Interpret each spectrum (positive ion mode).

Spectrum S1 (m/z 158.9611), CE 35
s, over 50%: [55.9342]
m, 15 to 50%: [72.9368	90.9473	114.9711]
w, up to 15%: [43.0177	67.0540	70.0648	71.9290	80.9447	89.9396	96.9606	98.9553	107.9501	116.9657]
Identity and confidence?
Likely inorganic or metal-containing ion. tR 89 s.

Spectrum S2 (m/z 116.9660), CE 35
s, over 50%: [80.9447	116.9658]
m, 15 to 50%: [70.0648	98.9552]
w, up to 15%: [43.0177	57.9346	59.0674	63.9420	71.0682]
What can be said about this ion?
Likely inorganic or metal-containing ion. tR 89 s.

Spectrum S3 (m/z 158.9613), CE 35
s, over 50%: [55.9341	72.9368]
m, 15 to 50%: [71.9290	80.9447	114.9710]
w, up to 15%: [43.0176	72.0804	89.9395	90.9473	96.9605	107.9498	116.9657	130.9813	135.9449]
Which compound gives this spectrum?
Likely inorganic or metal-containing ion. tR 82 s.

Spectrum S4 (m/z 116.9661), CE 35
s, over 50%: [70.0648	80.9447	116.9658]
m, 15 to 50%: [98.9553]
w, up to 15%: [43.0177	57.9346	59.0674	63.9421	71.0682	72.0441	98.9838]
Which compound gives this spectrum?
Likely inorganic or metal-containing ion. A better scan would help confirm this. tR 92 s.

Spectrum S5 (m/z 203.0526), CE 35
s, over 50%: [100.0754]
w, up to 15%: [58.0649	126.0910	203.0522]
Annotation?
Best ion formula, uncertain: C6H12NaO6+. Much of the strong signal is not assigned to this ion. tR 85 s.

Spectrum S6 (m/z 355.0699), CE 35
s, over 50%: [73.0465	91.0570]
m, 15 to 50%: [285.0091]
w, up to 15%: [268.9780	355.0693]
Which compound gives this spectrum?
Likely siloxane background ion. tR 92 s.

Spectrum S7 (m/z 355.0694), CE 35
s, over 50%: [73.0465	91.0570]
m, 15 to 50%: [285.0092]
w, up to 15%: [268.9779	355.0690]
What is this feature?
Likely siloxane background ion. tR 88 s.

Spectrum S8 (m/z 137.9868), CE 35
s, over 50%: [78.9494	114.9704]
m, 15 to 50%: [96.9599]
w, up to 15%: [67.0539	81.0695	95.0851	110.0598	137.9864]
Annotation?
Not annotated. tR 87 s.

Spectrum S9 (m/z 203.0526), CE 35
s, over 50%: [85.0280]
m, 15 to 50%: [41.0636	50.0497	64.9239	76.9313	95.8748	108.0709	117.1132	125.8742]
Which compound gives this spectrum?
Best ion formula, uncertain: C6H12NaO6+. A better scan would help confirm this. Much of the strong signal is not assigned to this ion. tR 88 s.

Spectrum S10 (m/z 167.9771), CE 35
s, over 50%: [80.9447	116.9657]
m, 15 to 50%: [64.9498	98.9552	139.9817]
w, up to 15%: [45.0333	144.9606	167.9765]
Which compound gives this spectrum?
Likely inorganic or metal-containing ion. tR 86 s.

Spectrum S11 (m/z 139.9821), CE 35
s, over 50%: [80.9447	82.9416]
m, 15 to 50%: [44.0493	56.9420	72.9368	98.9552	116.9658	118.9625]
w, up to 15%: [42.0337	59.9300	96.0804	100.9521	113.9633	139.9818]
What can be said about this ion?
Likely inorganic or metal-containing ion. tR 86 s.

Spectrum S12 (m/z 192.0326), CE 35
s, over 50%: [58.9948 [C2H3S+]	100.0212 [C4H6NS+ loss of C2H4O4]]
m, 15 to 50%: [42.0337 [C2H4N+]	86.9896 [C3H3OS+]	88.0390 [C3H6NO2+]	146.0266 [C5H8NO2S+ loss of CH2O2]]
w, up to 15%: [43.0177 [C2H3O+]	56.0492 [C3H6N+]	98.0961	101.0052 [C4H5OS+ loss of C2H5NO3]	105.0001 [C3H5O2S+ loss of C3H5NO2]]
Which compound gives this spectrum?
[M+H]+ of C6H9NO4S; best candidate, uncertain: 2-methyl-1,3-thiazolidine-2,4-dicarboxylic acid, CC1(C(=O)O)NC(C(=O)O)CS1. Likely class: Carboxylic acids and derivatives. tR 85 s.
Ranked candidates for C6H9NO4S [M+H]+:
  2-methyl-1,3-thiazolidine-2,4-dicarboxylic acid, CC1(C(=O)O)NC(C(=O)O)CS1 (0.59)
  2-(carboxymethyl)-1,3-thiazolidine-4-carboxylic acid, O=C(O)CC1NC(C(=O)O)CS1 (0.06)
  thiomorpholine-3,5-dicarboxylic acid, O=C(O)C1CSCC(C(=O)O)N1 (0.06)
  thiomorpholine-2,5-dicarboxylic acid, O=C(O)C1CSC(C(=O)O)CN1 (0.05)
  2-methyl-1,3-thiazolidine-2,5-dicarboxylic acid, CC1(C(=O)O)NCC(C(=O)O)S1 (0.04)
  not listed (0.20)

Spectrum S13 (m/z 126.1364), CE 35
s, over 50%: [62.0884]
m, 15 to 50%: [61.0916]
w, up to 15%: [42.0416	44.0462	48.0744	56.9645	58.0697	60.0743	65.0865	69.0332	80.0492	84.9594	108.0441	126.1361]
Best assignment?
Unassigned. tR 92 s.

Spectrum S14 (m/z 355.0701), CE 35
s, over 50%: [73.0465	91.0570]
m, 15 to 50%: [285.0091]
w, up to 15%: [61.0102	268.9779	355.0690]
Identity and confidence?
Likely siloxane background ion. tR 85 s.

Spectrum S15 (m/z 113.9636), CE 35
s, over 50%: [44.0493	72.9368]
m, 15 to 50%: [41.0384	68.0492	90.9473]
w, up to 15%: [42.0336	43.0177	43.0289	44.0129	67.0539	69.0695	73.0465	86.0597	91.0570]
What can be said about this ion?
No confident match or formula. tR 87 s.

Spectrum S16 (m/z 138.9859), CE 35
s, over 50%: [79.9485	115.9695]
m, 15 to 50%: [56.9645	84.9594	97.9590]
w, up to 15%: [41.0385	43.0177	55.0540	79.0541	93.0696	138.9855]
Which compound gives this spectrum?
Likely inorganic or metal-containing ion. tR 87 s.

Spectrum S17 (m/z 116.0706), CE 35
s, over 50%: [70.0648 [C4H8N+ loss of CH2O2]]
w, up to 15%: [116.0702 [C5H10NO2+ precursor]]
What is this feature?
Likely formula C5H9NO2 ([M+H]+, ion C5H10NO2+). tR 83 s.
Ranked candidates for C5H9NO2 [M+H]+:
  Proline, O=C(O)C1CCCN1 (0.32)
  not listed (0.68)

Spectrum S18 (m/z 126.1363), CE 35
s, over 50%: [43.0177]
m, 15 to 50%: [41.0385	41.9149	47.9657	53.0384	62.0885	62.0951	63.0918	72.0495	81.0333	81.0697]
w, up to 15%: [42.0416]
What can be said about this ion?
Unassigned. tR 89 s.

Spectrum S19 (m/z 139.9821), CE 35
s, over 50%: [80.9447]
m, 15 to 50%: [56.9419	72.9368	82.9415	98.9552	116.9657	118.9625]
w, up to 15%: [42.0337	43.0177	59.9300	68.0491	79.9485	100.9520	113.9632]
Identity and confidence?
Likely inorganic or metal-containing ion. tR 92 s.

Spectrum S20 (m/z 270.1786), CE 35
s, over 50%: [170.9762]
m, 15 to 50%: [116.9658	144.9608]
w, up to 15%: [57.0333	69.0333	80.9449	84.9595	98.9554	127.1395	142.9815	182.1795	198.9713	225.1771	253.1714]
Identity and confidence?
Low-mass fragments fit 69.0333 C4H5O+, 57.0333 C3H5O+. tR 91 s.

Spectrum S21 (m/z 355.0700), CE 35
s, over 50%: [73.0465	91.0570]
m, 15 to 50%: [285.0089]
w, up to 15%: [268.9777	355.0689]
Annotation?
Likely siloxane background ion. tR 82 s.

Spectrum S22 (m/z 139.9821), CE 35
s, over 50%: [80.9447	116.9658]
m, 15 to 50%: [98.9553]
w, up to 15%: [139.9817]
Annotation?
Likely inorganic or metal-containing ion. tR 85 s.

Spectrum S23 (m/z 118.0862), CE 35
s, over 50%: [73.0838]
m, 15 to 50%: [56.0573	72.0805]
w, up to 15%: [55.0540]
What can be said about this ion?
The ion is C5H12NO2+. Much of the strong signal is not assigned to this ion. tR 83 s.

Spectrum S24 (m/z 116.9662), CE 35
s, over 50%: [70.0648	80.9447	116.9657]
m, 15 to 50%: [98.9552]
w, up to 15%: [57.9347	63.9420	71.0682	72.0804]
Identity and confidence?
Likely inorganic or metal-containing ion. A better scan would help confirm this. tR 82 s.

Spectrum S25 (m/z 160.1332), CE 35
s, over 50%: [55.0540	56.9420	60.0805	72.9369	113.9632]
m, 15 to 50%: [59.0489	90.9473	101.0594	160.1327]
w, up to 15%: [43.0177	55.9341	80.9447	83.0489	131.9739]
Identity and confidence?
The ion is C8H18NO2+. Much of the strong signal is not assigned to this ion. tR 84 s.

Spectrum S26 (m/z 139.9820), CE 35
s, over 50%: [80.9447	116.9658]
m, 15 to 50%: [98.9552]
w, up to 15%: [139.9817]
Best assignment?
Likely inorganic or metal-containing ion. tR 89 s.

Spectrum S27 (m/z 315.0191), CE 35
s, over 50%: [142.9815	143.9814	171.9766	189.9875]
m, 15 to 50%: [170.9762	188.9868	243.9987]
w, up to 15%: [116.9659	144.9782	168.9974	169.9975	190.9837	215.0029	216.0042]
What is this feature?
Likely inorganic or metal-containing ion. tR 92 s.

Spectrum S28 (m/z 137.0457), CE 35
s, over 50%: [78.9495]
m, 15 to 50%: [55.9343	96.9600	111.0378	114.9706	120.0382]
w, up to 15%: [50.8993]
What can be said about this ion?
The ion is C5H5N4O+. A better scan would help confirm this. Much of the strong signal is not assigned to this ion. tR 91 s.

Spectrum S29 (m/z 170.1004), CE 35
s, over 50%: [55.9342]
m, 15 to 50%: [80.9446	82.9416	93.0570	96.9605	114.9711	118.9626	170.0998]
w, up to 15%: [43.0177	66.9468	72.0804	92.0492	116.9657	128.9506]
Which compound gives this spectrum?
Best ion formula, uncertain: C8H13N2O2+. What was isolated is the M+1 isotope of that ion. tR 84 s.

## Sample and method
Organism or sample type: Homo sapiens
MS platform: Thermo Orbitrap Fusion Lumos Tribrid
Method: reversed-phase positive
Time: day 28 after CAR T infusion
Clinical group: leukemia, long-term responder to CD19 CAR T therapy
Treatment: CD19 CAR T cell therapy
Material: bone marrow serum
Sample: outcome: Long-term responders
Dataset: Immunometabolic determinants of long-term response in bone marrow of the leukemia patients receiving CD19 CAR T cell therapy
